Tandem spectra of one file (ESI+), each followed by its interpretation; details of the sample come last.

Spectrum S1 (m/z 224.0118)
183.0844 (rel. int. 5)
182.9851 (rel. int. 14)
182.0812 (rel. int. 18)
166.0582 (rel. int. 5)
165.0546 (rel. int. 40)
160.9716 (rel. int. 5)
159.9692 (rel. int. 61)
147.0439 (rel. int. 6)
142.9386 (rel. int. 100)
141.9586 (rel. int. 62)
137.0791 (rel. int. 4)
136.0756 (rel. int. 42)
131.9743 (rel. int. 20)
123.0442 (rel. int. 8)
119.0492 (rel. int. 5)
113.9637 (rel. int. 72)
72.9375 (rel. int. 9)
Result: Reads as inorganic or metal-containing ion. It comes off at 25 s.

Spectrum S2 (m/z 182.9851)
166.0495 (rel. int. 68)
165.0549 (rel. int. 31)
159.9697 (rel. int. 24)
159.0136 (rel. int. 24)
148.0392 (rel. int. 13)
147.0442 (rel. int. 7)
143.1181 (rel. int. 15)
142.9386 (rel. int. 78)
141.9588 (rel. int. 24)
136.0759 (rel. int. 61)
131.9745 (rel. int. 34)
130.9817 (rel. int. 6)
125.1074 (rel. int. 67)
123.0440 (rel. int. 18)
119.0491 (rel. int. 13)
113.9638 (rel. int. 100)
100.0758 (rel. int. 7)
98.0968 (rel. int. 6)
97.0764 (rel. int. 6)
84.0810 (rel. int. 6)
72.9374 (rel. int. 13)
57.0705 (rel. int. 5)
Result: Reads as inorganic or metal-containing ion. A better scan would help confirm this. It comes off at 26 s.

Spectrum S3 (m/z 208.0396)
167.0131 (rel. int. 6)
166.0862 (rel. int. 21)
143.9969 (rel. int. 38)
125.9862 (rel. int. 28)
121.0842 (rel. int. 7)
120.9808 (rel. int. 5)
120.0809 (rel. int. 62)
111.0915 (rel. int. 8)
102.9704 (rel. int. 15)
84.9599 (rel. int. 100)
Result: Probably not a sample metabolite as such: calcium adduct ion, CaC7H10N3O2+. A better scan would help confirm this. It comes off at 35 s.

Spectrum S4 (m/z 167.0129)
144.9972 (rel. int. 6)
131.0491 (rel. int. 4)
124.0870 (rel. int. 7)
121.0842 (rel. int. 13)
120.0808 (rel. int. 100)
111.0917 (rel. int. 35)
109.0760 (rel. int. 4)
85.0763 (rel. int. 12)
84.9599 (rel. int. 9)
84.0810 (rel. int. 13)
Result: No annotation. It comes off at 36 s.

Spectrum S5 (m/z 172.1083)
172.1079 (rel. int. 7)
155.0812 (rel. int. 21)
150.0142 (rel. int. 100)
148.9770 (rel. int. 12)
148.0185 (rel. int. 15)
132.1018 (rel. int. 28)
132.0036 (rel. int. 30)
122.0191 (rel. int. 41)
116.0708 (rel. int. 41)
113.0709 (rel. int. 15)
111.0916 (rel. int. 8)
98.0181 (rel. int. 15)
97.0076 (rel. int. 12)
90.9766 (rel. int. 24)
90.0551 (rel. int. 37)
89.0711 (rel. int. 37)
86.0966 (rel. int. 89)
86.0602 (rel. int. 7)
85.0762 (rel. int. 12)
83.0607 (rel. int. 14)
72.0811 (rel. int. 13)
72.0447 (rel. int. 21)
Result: Mass differences fit NH3 to 155.0812. Tentative composition C7H14N3O2+. It comes off at 71 s.

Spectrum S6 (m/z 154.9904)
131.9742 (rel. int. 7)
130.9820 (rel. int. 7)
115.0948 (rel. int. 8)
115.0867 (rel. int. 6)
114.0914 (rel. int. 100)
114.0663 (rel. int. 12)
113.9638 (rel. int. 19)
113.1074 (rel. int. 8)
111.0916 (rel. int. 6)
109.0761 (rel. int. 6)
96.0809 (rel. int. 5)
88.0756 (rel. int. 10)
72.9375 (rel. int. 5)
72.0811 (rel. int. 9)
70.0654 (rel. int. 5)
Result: No annotation. It comes off at 72 s.

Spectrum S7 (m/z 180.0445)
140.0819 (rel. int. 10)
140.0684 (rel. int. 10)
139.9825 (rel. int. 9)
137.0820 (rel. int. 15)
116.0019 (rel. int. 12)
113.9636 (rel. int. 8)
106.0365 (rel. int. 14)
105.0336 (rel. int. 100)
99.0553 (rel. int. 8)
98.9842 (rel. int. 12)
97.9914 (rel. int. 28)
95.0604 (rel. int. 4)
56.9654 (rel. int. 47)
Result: Low-mass fragments fit 99.0553 C4H7N2O+. It comes off at 78 s.

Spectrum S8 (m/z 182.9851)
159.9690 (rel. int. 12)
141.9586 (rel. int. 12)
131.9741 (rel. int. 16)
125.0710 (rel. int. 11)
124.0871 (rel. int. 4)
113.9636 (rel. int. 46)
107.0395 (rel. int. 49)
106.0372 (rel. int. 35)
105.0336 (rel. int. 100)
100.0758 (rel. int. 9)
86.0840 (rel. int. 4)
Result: Reads as inorganic or metal-containing ion. A better scan would help confirm this. It comes off at 87 s.

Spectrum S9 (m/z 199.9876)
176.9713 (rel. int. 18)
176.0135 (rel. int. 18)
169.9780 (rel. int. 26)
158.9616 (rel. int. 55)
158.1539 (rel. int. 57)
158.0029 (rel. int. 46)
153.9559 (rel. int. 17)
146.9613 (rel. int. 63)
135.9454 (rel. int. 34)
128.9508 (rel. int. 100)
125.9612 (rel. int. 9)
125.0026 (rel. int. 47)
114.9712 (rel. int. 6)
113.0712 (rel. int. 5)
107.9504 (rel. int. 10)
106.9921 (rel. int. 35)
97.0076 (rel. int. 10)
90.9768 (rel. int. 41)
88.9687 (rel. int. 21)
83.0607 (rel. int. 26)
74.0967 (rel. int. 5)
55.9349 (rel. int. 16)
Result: Probably not a sample metabolite as such: iron adduct ion, FeC5H8N2O3+. It comes off at 112 s.

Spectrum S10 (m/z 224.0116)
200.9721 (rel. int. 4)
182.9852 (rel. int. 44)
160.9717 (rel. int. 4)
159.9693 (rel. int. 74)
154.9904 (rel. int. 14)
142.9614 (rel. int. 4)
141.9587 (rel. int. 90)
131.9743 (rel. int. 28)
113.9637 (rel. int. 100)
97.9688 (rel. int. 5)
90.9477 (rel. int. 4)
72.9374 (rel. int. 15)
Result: Reads as inorganic or metal-containing ion. It comes off at 124 s.

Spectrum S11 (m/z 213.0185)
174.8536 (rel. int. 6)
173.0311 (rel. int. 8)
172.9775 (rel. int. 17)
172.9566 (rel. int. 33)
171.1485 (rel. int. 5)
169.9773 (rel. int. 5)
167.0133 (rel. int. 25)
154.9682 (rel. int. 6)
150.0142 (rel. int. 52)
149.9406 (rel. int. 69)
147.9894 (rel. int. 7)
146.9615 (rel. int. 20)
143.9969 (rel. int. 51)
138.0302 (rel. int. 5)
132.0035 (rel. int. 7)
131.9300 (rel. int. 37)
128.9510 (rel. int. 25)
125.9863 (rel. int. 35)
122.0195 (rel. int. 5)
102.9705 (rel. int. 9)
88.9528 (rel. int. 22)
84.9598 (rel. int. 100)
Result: Reads as inorganic or metal-containing ion. It comes off at 125 s.

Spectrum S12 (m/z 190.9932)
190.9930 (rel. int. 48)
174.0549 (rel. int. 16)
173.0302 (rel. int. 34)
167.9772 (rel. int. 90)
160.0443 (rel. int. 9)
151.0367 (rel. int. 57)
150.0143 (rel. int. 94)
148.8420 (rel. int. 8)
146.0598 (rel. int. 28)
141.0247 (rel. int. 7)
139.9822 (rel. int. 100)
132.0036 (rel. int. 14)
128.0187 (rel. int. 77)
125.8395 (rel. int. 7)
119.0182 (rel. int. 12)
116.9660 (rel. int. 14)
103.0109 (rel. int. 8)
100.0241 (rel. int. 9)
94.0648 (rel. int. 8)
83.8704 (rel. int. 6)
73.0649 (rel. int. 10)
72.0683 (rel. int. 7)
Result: No confident match or formula. It comes off at 164 s.

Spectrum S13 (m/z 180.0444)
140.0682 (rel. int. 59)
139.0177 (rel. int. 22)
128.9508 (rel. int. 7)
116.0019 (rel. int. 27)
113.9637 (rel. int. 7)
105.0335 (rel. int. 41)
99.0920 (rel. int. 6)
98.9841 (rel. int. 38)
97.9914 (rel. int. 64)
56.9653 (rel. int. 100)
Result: Probably not a sample metabolite as such: calcium adduct ion, CaC6H10N3O+. A better scan would help confirm this. It comes off at 173 s.

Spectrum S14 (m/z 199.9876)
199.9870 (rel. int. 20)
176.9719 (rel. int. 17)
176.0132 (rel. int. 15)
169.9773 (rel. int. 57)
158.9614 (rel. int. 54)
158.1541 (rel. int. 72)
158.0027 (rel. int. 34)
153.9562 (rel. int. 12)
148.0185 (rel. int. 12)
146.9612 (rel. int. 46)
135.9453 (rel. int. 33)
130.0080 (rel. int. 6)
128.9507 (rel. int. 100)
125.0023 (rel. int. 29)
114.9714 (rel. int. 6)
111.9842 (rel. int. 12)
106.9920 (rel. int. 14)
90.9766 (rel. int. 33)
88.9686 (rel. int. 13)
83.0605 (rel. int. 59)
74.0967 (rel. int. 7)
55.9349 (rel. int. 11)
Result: Probably not a sample metabolite as such: iron adduct ion, FeC5H8N2O3+. It comes off at 173 s.

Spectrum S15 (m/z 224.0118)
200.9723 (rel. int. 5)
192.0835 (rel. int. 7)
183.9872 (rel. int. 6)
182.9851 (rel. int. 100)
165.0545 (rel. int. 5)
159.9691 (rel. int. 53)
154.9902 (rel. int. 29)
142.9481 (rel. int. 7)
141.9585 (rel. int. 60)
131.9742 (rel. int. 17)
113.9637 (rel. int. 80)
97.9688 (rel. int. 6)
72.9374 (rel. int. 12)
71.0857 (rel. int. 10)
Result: Reads as inorganic or metal-containing ion. It comes off at 217 s.

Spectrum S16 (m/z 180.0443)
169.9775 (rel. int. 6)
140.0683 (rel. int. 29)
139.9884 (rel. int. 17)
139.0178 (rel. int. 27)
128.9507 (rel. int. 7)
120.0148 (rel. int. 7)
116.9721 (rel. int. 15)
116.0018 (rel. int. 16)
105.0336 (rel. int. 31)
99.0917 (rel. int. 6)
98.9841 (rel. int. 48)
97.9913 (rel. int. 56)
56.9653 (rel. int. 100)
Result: Probably not a sample metabolite as such: calcium adduct ion, CaC6H10N3O+. A better scan would help confirm this. It comes off at 223 s.

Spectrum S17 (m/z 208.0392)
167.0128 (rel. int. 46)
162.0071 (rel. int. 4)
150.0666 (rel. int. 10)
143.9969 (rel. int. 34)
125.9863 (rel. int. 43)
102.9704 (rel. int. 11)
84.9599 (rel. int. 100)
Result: Probably not a sample metabolite as such: calcium adduct ion, CaC7H10N3O2+. It comes off at 258 s.

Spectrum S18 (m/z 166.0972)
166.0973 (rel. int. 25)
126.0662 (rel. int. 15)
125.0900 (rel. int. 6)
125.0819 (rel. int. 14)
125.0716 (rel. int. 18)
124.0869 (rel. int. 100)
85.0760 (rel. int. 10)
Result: Mass differences fit C2H2O to 124.0869. C8H12N3O+; most likely C8H11N3O as [M+H]+. No structure assigned. It comes off at 349 s.
Structure candidates for C8H11N3O [M+H]+, most likely first: N-(2,5-dimethylpyrimidin-4-yl)acetamide, CC(=O)Nc1nc(C)ncc1C (in silico): 9%; CC(=O)Nc1cnc(C)nc1C (in silico): 4%; CC(=O)Nc1nc(C)cnc1C (in silico): 4%; none of these: 83%

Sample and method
Organism: Rattus norvegicus
Acquired on: Q Exactive
Preparation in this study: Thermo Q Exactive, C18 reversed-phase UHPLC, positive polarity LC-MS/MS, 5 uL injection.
Material: plasma
Method: C18 RP-UHPLC, Q Exactive, positive mode
MassIVE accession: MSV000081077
